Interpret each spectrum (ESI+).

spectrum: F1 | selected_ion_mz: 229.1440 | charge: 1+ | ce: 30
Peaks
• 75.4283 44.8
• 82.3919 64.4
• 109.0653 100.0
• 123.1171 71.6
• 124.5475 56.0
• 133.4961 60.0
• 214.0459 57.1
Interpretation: Ion formula probably C12H21O4+. Some main peaks are unassigned, so the spectrum may be mixed. The spectrum may be mixed. It comes off at 3.9 min.

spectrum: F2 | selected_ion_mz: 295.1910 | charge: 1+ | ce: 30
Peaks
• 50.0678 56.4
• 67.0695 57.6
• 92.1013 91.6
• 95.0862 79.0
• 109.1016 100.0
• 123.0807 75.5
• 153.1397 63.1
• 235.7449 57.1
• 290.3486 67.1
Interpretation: Ion formula probably C17H27O4+. Some main peaks are unassigned, so the spectrum may be mixed. The spectrum may be mixed. It comes off at 3.9 min.

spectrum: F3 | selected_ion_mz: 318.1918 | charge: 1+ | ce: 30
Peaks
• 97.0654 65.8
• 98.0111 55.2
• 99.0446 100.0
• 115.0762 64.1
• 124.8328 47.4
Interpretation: Ion formula probably C15H28NO6+. Estimated probability 0.77. It comes off at 3.9 min.
Assigned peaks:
97.0654: C6H9O+
99.0446: C5H7O2+
115.0762: C6H11O2+

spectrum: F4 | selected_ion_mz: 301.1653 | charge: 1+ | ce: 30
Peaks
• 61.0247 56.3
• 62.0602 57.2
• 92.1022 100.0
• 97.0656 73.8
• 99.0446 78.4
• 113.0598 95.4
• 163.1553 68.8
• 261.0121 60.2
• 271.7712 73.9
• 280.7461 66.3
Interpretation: Ion formula probably C15H25O6+. Another ion of the same compound would help confirm this. Some main peaks are unassigned, so the spectrum may be mixed. It comes off at 4.0 min.

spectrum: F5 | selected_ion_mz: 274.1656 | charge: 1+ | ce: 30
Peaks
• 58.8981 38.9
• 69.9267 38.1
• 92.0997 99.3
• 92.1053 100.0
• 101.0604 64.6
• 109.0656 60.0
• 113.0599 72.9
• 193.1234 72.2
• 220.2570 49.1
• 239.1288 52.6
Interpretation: The ion is C13H24NO5+. This scan alone may not settle the call. It comes off at 4.0 min.

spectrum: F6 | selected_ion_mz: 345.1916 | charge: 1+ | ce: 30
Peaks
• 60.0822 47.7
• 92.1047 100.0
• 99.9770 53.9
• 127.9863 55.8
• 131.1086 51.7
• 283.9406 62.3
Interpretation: Ion formula probably C17H29O7+. Another ion of the same compound would help confirm this. Some main peaks are unassigned, so the spectrum may be mixed. The spectrum may be mixed. It comes off at 4.0 min.

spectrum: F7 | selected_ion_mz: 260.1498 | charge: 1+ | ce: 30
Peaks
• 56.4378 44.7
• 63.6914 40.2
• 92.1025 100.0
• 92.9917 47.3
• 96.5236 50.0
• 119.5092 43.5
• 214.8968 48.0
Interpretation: Ion formula probably C12H22NO5+. Some main peaks are unassigned, so the spectrum may be mixed. It comes off at 4.0 min.

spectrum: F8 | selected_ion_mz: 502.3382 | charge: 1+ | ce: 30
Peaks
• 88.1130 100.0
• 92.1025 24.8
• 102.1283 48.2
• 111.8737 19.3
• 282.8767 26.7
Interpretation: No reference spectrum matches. Tentative formulas, best first: C26H48NO8+, score 0.39. Low-mass fragments fit 102.1283 C6H16N+, 88.1130 C5H14N+. The spectrum may be mixed. It comes off at 4.0 min.

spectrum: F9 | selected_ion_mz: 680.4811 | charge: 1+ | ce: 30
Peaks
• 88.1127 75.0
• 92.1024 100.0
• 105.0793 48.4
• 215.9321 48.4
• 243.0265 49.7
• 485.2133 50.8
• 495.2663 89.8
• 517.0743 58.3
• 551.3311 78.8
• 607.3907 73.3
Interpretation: The ion is C42H67NO4P+. Another ion of the same compound would help confirm this. It comes off at 4.0 min.

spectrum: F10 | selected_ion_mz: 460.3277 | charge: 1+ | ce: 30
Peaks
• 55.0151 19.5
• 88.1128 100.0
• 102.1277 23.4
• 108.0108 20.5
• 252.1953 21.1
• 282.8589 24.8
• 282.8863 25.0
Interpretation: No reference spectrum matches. No confident formula. Low-mass fragments fit 102.1277 C6H16N+, 88.1128 C5H14N+. The spectrum may be mixed. It comes off at 4.0 min.

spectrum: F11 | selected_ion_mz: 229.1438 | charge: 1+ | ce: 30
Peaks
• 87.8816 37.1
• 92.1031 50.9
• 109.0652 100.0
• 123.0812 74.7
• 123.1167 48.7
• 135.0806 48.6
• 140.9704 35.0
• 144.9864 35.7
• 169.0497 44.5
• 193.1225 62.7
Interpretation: Ion formula probably C12H21O4+. Estimated probability 0.51. The spectrum may be mixed. It comes off at 4.1 min.
Assigned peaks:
109.0652: C7H9O+
123.0812: C8H11O+
123.1167: C9H15+
135.0806: C9H11O+ (loss of C3H10O3)

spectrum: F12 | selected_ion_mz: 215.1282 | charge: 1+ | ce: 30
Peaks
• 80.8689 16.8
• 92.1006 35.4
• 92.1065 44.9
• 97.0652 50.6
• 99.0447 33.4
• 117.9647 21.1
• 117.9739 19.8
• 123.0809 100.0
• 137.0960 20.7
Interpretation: Ion C11H19O4+, likely [M+H]+ of C11H18O4; structure open. This scan alone may not settle the call. Estimated probability 0.70. It comes off at 4.1 min.
Assigned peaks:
97.0652: C6H9O+
99.0447: C5H7O2+
123.0809: C8H11O+ (loss of C3H8O3)
137.0960: C9H13O+ (loss of C2H6O3)

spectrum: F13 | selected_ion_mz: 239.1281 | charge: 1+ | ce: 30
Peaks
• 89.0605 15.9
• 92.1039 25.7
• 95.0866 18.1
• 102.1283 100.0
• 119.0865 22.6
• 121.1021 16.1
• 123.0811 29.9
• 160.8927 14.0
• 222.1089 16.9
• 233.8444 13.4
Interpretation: The ion is C13H19O4+. May be an in-source fragment. Some main peaks are unassigned, so the spectrum may be mixed. The spectrum may be mixed. It comes off at 4.1 min.

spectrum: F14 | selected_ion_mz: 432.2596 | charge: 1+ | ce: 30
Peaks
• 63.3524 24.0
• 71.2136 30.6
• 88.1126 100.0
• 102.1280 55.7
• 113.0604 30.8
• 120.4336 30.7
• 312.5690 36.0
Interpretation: Ion formula probably C21H38NO8+. Estimated probability 0.57. The spectrum may be mixed. It comes off at 4.2 min.
Assigned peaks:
88.1126: C5H14N+
102.1280: C6H16N+
113.0604: C6H9O2+

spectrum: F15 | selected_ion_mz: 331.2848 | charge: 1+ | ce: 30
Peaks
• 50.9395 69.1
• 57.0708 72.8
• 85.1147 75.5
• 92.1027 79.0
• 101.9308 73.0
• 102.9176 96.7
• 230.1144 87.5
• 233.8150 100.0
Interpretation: Ion formula probably C19H39O4+. This scan alone may not settle the call. Some main peaks are unassigned, so the spectrum may be mixed. The spectrum may be mixed. It comes off at 4.2 min.

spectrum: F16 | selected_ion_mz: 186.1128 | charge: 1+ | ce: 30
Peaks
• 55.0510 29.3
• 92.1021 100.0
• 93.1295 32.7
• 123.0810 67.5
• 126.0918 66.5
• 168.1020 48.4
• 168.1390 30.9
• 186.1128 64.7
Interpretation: The ion is C9H16NO3+. This scan alone may not settle the call. It comes off at 4.2 min.

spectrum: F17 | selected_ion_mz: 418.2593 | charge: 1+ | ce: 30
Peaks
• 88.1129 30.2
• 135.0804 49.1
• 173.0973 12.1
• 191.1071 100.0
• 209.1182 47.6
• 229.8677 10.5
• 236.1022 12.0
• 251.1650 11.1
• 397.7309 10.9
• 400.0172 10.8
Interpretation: The ion is C24H36NO5+. Likely class: Benzene and substituted derivatives. This scan alone may not settle the call. Estimated probability 0.98. The spectrum may be mixed. It comes off at 4.2 min.
Assigned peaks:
135.0804: C9H11O+
173.0973: C12H13O+
191.1071: C12H15O2+
209.1182: C12H17O3+
251.1650: C15H23O3+

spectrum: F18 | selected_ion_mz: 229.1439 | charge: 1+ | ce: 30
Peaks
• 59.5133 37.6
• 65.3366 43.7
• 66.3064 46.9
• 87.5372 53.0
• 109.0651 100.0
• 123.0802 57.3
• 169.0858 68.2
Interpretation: Ion formula probably C12H21O4+. This scan alone may not settle the call. The spectrum may be mixed. It comes off at 4.2 min.

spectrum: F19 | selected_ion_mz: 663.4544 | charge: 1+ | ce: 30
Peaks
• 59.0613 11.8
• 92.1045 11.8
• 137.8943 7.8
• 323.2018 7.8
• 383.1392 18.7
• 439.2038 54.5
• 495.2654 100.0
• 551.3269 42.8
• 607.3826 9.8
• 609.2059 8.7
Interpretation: The ion is C42H64O4P+. This scan alone may not settle the call. It comes off at 4.2 min.

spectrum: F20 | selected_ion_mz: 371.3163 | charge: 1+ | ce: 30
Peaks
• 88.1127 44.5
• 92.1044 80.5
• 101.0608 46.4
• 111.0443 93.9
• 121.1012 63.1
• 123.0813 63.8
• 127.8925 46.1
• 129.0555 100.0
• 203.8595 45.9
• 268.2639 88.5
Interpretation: Ion formula probably C22H43O4+. Some main peaks are unassigned, so the spectrum may be mixed. The spectrum may be mixed. It comes off at 4.3 min.

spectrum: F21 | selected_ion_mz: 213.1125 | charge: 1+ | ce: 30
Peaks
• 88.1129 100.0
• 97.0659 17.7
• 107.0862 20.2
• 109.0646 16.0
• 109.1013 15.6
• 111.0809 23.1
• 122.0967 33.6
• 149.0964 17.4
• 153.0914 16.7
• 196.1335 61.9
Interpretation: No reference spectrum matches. No confident formula. Low-mass fragments fit 122.0967 C8H12N+, 111.0809 C7H11O+, 109.1013 C8H13+, 107.0862 C8H11+, 97.0659 C6H9O+. The spectrum may be mixed. It comes off at 4.3 min.

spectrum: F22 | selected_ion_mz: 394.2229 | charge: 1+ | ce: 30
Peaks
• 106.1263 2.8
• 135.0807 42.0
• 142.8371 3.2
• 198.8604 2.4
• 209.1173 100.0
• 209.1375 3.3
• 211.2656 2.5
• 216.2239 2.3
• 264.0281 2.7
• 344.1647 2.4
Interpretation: The ion is C21H32NO6+. This scan alone may not settle the call. It comes off at 4.3 min.

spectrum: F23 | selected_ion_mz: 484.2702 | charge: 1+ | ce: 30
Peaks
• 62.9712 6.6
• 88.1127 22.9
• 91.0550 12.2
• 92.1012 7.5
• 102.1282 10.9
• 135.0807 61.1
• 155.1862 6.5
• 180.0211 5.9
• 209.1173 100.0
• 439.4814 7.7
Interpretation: Ion formula probably C28H38NO6+. Another ion of the same compound would help confirm this. Estimated probability 0.84. It comes off at 4.3 min.
Assigned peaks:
88.1127: C5H14N+
91.0550: C7H7+
102.1282: C6H16N+
135.0807: C9H11O+

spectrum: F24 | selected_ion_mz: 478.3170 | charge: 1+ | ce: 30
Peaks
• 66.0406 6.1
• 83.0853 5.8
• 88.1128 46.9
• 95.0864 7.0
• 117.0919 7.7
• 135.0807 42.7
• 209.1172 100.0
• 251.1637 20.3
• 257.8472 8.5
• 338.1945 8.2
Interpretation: Ion formula probably C27H44NO6+. This spectrum alone may not be enough to confirm it. The spectrum may be mixed. It comes off at 4.4 min.

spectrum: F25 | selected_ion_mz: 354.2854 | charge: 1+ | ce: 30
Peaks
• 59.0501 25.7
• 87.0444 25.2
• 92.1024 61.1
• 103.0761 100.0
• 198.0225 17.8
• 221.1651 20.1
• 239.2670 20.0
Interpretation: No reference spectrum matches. No confident formula. Low-mass fragments fit 103.0761 C5H11O2+, 87.0444 C4H7O2+, 59.0501 C3H7O+. The spectrum may be mixed. It comes off at 4.4 min.

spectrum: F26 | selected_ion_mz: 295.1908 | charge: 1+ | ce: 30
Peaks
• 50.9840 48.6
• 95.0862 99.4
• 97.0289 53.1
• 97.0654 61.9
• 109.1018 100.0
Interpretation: Ion formula probably C17H27O4+. Estimated probability 0.89. The spectrum may be mixed. It comes off at 4.4 min.
Assigned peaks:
95.0862: C7H11+
97.0289: C5H5O2+
97.0654: C6H9O+
109.1018: C8H13+
Ranked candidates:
0.14 CCOC(=O)C(=CCC1CC=C(C)C1(C)C)C(=O)OCC as [M+H]+
0.04 Methynolide, CCC1OC(=O)C(C)C(O)C(C)CC(C)C(=O)C=CC1(C)O as [M+H-H2O]+
0.82 something else

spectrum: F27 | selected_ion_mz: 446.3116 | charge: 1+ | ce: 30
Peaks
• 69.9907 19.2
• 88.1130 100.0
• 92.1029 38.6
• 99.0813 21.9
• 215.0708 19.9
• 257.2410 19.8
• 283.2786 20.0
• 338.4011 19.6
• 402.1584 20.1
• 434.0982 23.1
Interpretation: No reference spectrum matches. No confident formula. Low-mass fragments fit 99.0813 C6H11O+, 88.1130 C5H14N+. The spectrum may be mixed. It comes off at 4.4 min.

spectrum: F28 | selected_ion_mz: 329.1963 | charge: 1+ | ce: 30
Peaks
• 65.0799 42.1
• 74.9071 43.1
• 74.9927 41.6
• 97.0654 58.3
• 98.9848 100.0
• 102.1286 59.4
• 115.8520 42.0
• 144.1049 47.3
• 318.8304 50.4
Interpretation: Ion formula probably C17H29O6+. Another ion of the same compound would help confirm this. Some main peaks are unassigned, so the spectrum may be mixed. The spectrum may be mixed. It comes off at 4.4 min.

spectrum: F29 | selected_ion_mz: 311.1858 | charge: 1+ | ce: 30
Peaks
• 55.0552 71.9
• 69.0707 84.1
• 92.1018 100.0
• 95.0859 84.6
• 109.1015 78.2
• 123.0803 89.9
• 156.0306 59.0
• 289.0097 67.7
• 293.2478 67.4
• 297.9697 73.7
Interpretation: Ion formula probably C17H27O5+. This scan alone may not settle the call. Some main peaks are unassigned, so the spectrum may be mixed. The spectrum may be mixed. It comes off at 4.4 min.

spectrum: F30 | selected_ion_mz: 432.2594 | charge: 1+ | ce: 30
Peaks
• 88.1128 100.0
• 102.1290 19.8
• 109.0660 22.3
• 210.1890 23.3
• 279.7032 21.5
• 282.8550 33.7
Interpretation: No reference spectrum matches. No confident formula. Low-mass fragments fit 109.0660 C7H9O+, 102.1290 C6H16N+, 88.1128 C5H14N+. The spectrum may be mixed. It comes off at 4.5 min.

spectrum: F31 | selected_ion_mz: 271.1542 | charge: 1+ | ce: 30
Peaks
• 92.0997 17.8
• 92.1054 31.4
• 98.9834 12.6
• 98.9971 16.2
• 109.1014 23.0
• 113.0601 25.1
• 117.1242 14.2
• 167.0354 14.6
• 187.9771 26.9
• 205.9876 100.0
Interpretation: Ion formula probably C14H23O5+. Another ion of the same compound would help confirm this. Some main peaks are unassigned, so the spectrum may be mixed. The spectrum may be mixed. It comes off at 4.5 min.

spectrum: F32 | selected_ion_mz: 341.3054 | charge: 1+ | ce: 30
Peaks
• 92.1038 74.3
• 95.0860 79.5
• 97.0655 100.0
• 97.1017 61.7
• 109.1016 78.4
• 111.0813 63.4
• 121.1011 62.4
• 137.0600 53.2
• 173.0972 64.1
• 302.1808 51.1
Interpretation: Ion formula probably C21H41O3+. Estimated probability 0.86. The spectrum may be mixed. It comes off at 4.5 min.
Assigned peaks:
95.0860: C7H11+
97.0655: C6H9O+
97.1017: C7H13+
109.1016: C8H13+
111.0813: C7H11O+
121.1011: C9H13+
Ranked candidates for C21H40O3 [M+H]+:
0.13 3-hydroxypropyl (E)-octadec-9-enoate, CCCCCCCCC=CCCCCCCCC(=O)OCCCO
0.10 Glycidyl stearate, CCCCCCCCCCCCCCCCCC(=O)OCC1CO1
0.77 something else

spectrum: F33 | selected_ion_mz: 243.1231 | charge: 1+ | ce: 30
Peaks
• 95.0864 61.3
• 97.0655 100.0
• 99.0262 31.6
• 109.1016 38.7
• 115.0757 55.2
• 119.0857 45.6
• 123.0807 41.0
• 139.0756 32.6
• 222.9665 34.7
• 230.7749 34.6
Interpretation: Ion formula probably C12H19O5+. Another ion of the same compound would help confirm this. Estimated probability 0.67. The spectrum may be mixed. It comes off at 4.5 min.
Assigned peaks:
95.0864: C7H11+
97.0655: C6H9O+
109.1016: C8H13+
115.0757: C6H11O2+
119.0857: C9H11+
123.0807: C8H11O+
139.0756: C8H11O2+

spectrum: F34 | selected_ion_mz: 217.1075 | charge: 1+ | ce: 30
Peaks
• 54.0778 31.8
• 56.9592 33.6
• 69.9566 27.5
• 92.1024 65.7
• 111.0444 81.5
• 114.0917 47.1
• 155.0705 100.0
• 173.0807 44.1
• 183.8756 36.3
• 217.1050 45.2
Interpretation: Ion formula probably C10H17O5+. This scan alone may not settle the call. The spectrum may be mixed. It comes off at 4.5 min.

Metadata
Sample origin: Homo sapiens
Instrument: Thermo Q Exactive Orbitrap
Run details: method: positive ion mode, C18 reversed phase; strain: A375; material: melanoma cells; extract: methanol; chromatography: Reversed phase; Phenomenex Kinetex C18 (30 x 2.1mm,1.7 um)
Data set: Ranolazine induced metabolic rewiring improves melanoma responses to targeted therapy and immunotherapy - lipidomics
